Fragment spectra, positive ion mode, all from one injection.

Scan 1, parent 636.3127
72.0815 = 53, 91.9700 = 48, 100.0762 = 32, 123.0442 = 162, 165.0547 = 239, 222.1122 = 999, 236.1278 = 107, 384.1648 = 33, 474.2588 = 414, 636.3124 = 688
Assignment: [M+H]+ of C31H45N3O11; a weak lead is O=C(CCc1ccc(O)c(O)c1)NCCCCNCCCNC(=O)CCc1ccc(O)c(OC2OC(CO)C(O)C(O)C2O)c1 or something close to it. Likely class: Phenols. Estimated probability 0.52. RT 1.0 min.
Peak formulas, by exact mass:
  m/z 636.3124 C31H46N3O11+ (precursor)
  m/z 474.2588 C22H38N2O9+•
  m/z 236.1278 C13H18NO3+
  m/z 222.1122 C12H16NO3+
  m/z 165.0547 C9H9O3+
  m/z 123.0442 C7H7O2+
  m/z 72.0815 C4H10N+
Chance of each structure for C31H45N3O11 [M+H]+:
  10% O=C(CCc1ccc(O)c(O)c1)NCCCCNCCCNC(=O)CCc1ccc(O)c(OC2OC(CO)C(O)C(O)C2O)c1
  90% other

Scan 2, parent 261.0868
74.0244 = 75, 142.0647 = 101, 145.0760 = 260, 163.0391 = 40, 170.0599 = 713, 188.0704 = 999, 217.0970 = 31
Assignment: [M+H]+ of C13H12N2O4, probably O=C(O)C1Cc2c([nH]c3ccccc23)C(C(=O)O)N1. Estimated probability 0.73. RT 1.0 min.
Peak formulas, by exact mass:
  m/z 188.0704 C11H10NO2+ (C2H3NO2 lost)
  m/z 170.0599 C11H8NO+ (C2H5NO3 lost)
  m/z 163.0391 C9H7O3+ (C4H6N2O lost)
  m/z 145.0760 C9H9N2+ (C4H4O4 lost)
  m/z 142.0647 C10H8N+ (C3H5NO4 lost)
  m/z 74.0244 C2H4NO2+ (C11H9NO2 lost)
Chance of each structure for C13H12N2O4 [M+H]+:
  73% O=C(O)C1Cc2c([nH]c3ccccc23)C(C(=O)O)N1
  27% other

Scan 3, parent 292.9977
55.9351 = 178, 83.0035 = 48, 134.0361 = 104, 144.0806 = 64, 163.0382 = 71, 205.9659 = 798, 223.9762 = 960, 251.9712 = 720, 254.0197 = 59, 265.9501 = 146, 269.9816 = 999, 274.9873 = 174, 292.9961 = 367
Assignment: Likely inorganic or metal-containing ion. Estimated probability 0.80. RT 1.0 min.

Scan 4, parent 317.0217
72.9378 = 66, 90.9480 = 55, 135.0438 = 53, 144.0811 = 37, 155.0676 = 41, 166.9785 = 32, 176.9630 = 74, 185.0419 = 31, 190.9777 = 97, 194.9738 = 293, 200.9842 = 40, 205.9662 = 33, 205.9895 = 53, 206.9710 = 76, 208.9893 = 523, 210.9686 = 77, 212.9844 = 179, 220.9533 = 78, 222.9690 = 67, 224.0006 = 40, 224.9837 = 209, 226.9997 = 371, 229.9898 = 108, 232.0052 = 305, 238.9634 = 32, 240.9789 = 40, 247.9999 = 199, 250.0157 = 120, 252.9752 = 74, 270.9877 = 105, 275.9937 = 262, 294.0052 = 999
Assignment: Probably not a sample metabolite as such: iron adduct ion, FeC13H13N2O4+. Estimated probability 0.85. RT 1.0 min.

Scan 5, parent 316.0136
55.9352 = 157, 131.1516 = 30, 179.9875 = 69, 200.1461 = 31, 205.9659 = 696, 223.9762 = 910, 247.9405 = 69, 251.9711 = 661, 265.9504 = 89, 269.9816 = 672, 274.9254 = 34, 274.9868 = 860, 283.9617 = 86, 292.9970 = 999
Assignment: Likely inorganic or metal-containing ion. Estimated probability 0.80. RT 1.0 min.

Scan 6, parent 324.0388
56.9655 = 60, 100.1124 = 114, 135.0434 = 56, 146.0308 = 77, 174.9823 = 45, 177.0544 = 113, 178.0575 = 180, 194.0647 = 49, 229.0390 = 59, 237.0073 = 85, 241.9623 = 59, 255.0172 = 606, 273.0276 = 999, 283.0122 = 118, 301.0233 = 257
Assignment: Likely metal adduct ion. Estimated probability 0.57. RT 1.0 min.

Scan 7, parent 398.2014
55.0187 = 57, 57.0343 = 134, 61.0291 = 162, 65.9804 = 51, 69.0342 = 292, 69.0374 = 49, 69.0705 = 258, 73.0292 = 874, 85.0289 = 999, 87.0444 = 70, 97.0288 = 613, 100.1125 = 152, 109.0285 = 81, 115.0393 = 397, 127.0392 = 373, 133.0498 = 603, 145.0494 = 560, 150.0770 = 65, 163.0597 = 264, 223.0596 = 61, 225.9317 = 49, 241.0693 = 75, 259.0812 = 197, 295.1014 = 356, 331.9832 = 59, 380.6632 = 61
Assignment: [M+NH4]+ of C16H28O10; a weak lead is C=C(C)CCOC1OC(COC2OCC(O)C(O)C2O)C(O)C(O)C1O or something close to it. Likely class: Fatty Acyls. Estimated probability 0.52. RT 1.0 min.
Peak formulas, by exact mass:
  m/z 163.0597 C6H11O5+
  m/z 150.0770 C5H12NO4+
  m/z 145.0494 C6H9O4+
  m/z 133.0498 C5H9O4+
  m/z 127.0392 C6H7O3+
  m/z 115.0393 C5H7O3+
  m/z 109.0285 C6H5O2+
  m/z 97.0288 C5H5O2+
  m/z 87.0444 C4H7O2+
  m/z 85.0289 C4H5O2+
  m/z 73.0292 C3H5O2+
  m/z 69.0705 C5H9+
  m/z 69.0342 C4H5O+
  m/z 61.0291 C2H5O2+
  m/z 57.0343 C3H5O+
  m/z 55.0187 C3H3O+

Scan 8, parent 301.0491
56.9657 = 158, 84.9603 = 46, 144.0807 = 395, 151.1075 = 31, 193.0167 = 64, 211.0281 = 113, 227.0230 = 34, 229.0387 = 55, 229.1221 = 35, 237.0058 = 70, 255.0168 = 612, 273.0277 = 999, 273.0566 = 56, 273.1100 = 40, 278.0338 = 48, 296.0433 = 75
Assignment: Likely metal adduct ion. Estimated probability 0.51. RT 1.0 min.

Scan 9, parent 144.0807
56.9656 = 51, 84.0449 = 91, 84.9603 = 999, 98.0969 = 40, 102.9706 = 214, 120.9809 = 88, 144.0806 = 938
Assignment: Tentative composition C10H10N+. Some main peaks are unassigned, so the spectrum may be mixed. RT 1.0 min.

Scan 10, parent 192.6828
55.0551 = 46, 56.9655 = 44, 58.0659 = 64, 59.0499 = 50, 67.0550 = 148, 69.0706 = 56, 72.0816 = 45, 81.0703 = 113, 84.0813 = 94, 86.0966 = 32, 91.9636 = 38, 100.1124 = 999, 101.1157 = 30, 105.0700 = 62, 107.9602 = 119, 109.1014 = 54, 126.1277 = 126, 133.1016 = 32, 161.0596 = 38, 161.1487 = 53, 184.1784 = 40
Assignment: Unknown. RT 1.0 min.

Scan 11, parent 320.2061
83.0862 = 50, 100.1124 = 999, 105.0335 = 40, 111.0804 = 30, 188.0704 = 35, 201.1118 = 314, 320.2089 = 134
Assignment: Ranked ion formulas (unconfirmed): C15H30NO6+ (90% of fragment height). If C15H30NO6+: fragments: 201.1118 C10H17O4+, 105.0335 C7H5O+, 100.1124 C6H14N+, 83.0862 C6H11+. RT 1.0 min.

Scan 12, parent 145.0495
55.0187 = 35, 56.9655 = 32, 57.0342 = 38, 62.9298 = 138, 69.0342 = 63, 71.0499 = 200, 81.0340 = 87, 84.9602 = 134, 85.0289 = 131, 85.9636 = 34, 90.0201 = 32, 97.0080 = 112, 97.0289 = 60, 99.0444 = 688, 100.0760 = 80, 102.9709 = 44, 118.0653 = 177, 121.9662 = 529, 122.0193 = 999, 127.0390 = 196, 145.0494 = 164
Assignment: The ion is C6H9O4+. Some main peaks are unassigned, so the spectrum may be mixed. RT 1.0 min.

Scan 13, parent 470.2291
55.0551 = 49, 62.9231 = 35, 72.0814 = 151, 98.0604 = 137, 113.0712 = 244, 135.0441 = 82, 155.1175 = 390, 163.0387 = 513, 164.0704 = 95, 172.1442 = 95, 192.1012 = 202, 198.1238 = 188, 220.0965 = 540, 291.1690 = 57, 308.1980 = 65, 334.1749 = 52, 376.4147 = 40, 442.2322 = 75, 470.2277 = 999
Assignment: [M+H]+ of C25H31N3O6; a weak lead is Di-caffeoyl-spermidine, O=C(C=Cc1ccc(O)c(O)c1)NCCCCNCCCNC(=O)C=Cc1ccc(O)c(O)c1 or something close to it. Estimated probability 0.68. RT 1.0 min.
Peak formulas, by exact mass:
  m/z 470.2277 C25H32N3O6+ (precursor)
  m/z 308.1980 C16H26N3O3+ (C9H6O3 lost)
  m/z 220.0965 C12H14NO3+
  m/z 198.1238 C9H16N3O2+
  m/z 172.1442 C8H18N3O+
  m/z 164.0704 C9H10NO2+
  m/z 163.0387 C9H7O3+
  m/z 155.1175 C8H15N2O+
  m/z 135.0441 C8H7O2+
  m/z 113.0712 C5H9N2O+
  m/z 98.0604 C5H8NO+
  m/z 72.0814 C4H10N+
  m/z 55.0551 C4H7+
Chance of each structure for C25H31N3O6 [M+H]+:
  22% Di-caffeoyl-spermidine, O=C(C=Cc1ccc(O)c(O)c1)NCCCCNCCCNC(=O)C=Cc1ccc(O)c(O)c1
  7% NCCCN(CCCCNC(=O)C=Cc1ccc(O)c(O)c1)C(=O)C=Cc1ccc(O)c(O)c1
  3% NCCCCNCCCN(C(=O)C=Cc1ccc(O)c(O)c1)C(=O)C=Cc1ccc(O)c(O)c1
  68% other

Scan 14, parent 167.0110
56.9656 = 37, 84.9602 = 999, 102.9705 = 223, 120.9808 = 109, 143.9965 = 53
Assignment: Probably not a sample metabolite as such: calcium adduct ion, CaC3H8N2O2Na+. Estimated probability 0.86. RT 1.0 min.

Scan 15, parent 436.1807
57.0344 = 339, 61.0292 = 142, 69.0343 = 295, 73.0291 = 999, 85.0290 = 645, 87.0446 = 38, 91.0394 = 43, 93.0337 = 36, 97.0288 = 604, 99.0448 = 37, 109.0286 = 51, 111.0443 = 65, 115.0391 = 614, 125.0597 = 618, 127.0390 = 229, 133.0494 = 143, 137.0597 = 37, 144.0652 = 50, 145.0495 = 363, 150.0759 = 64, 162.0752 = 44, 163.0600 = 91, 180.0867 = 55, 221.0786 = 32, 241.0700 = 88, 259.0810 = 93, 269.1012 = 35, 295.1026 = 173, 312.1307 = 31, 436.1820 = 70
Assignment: [M+NH4]+ of C18H26O11; a weak lead is guaiacol-GX, COc1ccccc1OC1OC(COC2OCC(O)C(O)C2O)C(O)C(O)C1O or something close to it. Likely class: Organooxygen compounds. Estimated probability 0.52. RT 1.0 min.
Peak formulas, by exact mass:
  m/z 436.1820 C18H30NO11+ (precursor)
  m/z 295.1026 C11H19O9+ (C7H11NO2 lost)
  m/z 259.0810 C11H15O7+ (C7H15NO4 lost)
  m/z 180.0867 C6H14NO5+
  m/z 163.0600 C6H11O5+
  m/z 150.0759 C5H12NO4+
  m/z 145.0495 C6H9O4+
  m/z 133.0494 C5H9O4+
  m/z 127.0390 C6H7O3+
  m/z 125.0597 C7H9O2+
  m/z 115.0391 C5H7O3+
  m/z 111.0443 C6H7O2+
  m/z 109.0286 C6H5O2+
  m/z 97.0288 C5H5O2+
  m/z 91.0394 C3H7O3+
  m/z 85.0290 C4H5O2+
  m/z 73.0291 C3H5O2+
  m/z 69.0343 C4H5O+
  m/z 61.0292 C2H5O2+
  m/z 57.0344 C3H5O+
Chance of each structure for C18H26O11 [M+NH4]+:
  26% guaiacol-GX, COc1ccccc1OC1OC(COC2OCC(O)C(O)C2O)C(O)C(O)C1O
  74% other

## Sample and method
Species: Solanum tuberosum
MS platform: Orbitrap
Extract: methanol with 1% acetic acid
Material: tuber skin (periderm)
Accession: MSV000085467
